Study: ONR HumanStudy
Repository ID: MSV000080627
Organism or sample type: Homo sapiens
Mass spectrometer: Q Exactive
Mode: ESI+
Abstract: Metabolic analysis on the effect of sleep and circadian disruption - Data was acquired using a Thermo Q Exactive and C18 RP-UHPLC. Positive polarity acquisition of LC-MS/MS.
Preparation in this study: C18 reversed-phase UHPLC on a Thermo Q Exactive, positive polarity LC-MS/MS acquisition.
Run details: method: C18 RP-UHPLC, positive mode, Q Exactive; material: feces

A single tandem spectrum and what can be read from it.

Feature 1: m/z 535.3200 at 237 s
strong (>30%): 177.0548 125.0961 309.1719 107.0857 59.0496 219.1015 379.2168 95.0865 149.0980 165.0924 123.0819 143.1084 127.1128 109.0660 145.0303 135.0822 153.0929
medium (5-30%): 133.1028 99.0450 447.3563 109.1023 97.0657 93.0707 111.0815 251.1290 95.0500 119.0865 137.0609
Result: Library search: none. No formula scored well. Low-mass fragments fit 107.0857 C8H11+, 95.0865 C7H11+, 59.0496 C3H7O+.
